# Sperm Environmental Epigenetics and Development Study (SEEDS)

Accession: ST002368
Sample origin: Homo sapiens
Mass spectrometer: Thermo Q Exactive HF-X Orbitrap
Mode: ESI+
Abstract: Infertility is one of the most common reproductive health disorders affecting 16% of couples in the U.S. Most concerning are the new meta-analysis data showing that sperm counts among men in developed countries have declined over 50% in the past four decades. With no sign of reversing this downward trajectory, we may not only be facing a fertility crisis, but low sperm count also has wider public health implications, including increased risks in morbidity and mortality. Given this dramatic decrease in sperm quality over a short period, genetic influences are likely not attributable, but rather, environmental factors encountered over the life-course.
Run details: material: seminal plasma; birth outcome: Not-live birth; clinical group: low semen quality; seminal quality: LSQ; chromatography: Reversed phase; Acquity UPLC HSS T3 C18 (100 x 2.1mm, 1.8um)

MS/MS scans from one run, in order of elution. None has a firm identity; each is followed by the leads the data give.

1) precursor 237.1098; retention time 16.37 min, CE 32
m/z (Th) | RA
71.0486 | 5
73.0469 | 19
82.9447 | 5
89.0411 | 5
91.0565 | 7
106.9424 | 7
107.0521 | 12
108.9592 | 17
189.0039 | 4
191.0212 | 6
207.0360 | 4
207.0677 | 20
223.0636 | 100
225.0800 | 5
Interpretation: Reads as siloxane background ion. (p = 0.95) The spectrum may be mixed.

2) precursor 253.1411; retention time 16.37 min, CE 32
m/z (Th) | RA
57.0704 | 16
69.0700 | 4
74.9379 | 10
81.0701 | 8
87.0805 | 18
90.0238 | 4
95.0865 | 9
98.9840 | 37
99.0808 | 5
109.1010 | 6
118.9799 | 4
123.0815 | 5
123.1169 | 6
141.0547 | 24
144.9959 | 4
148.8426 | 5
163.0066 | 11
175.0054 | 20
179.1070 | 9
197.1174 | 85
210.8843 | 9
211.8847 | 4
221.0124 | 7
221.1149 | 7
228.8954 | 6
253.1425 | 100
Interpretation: Tentative composition C12H22NaO4+. (p = 0.64) The spectrum may be mixed.
Chance of each structure for C12H22O4 [M+Na]+: Dodecanedioic acid, O=C(O)CCCCCCCCCCC(=O)O 0.40; not listed 0.60

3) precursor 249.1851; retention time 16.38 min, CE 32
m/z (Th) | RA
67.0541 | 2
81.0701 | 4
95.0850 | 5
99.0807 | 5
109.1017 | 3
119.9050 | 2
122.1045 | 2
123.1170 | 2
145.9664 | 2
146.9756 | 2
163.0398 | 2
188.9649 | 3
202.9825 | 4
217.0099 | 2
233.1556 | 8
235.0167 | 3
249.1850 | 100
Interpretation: Tentative composition C16H25O2+. The spectrum may be mixed.
